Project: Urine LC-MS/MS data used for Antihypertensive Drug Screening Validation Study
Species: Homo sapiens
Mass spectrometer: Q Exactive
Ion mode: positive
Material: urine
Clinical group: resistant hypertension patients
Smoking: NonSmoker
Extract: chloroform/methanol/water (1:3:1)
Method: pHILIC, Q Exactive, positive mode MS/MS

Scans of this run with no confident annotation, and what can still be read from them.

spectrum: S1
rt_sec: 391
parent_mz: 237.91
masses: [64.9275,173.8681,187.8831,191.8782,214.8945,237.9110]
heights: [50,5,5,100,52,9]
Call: Likely inorganic or metal-containing ion.

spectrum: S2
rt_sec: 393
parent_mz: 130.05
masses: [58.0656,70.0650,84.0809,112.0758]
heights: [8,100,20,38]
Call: Low-mass fragments fit 70.0650 C4H8N+, 58.0656 C3H8N+.

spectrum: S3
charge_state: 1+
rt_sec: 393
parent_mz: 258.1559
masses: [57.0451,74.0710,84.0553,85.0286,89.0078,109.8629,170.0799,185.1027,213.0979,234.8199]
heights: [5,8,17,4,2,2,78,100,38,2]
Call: Low-mass fragments fit 84.0553 C3H6N3+, 74.0710 C2H8N3+.

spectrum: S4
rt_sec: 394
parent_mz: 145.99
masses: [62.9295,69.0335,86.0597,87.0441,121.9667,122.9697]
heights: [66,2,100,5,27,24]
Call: Likely inorganic or metal-containing ion. A better scan would help confirm this.

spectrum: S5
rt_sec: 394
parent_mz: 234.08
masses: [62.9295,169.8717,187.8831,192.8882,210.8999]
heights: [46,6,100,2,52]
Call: Likely inorganic or metal-containing ion.

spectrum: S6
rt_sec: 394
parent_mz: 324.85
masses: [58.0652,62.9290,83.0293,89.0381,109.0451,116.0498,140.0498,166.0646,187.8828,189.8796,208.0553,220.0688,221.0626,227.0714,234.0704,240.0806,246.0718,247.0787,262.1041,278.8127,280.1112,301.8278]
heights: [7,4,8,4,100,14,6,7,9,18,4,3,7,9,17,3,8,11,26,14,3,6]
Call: Likely inorganic or metal-containing ion. A better scan would help confirm this.

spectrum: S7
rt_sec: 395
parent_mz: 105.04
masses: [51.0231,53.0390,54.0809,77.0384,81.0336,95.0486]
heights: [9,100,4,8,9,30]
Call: Unknown.

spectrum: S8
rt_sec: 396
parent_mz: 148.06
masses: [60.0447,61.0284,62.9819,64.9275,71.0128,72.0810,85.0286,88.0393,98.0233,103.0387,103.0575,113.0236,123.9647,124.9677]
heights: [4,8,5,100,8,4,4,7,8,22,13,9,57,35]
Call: Low-mass fragments fit 103.0387 C4H7O3+, 88.0393 C3H6NO2+, 71.0128 C3H3O2+, 61.0284 C2H5O2+.
